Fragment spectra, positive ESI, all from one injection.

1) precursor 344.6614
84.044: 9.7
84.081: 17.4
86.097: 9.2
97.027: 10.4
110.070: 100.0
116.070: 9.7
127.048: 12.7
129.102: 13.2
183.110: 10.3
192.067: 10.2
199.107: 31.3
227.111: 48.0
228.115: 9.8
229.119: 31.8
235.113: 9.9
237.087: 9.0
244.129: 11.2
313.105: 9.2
Fragments with one fitting formula: 110.070 C5H8N3+, 84.081 C5H10N+, 84.044 C4H6NO+. RT = 103 s

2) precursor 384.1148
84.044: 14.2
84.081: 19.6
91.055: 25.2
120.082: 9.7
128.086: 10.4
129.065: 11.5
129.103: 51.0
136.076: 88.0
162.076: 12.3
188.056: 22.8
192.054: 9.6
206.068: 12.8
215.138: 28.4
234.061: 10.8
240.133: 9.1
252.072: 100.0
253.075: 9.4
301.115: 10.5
Assigned ions: 206.068 C8H8N5O2+, 136.076 C8H10NO+, 129.103 C6H13N2O+, 91.055 C7H7+, 84.081 C5H10N+, 84.044 C4H6NO+. [M+H]+ of C14H17N5O8, probably S-N6-succinyladenosine, O=C(O)CC(Nc1ncnc2c1ncn2C1OC(CO)C(O)C1O)C(=O)O. Class: Purine nucleosides. RT = 104 s.
Structure candidates for C14H17N5O8 [M+H]+, most likely first: S-N6-succinyladenosine, O=C(O)CC(Nc1ncnc2c1ncn2C1OC(CO)C(O)C1O)C(=O)O (0.78); not listed (0.22)

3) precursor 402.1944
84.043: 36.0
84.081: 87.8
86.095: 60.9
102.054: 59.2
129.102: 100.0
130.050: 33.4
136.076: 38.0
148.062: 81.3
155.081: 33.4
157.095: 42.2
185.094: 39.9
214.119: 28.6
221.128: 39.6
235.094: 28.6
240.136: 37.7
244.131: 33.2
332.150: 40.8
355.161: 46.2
Best ion formula, uncertain: C15H32NO11+. Possibly formed in the source. RT = 106 s

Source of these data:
MS platform: maXis
Preparation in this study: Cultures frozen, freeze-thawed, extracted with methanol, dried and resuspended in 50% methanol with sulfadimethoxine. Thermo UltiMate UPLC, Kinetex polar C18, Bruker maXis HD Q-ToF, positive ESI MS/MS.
Extract: methanol
Time: 72 h anaerobic incubation
Run type: medium control
Method: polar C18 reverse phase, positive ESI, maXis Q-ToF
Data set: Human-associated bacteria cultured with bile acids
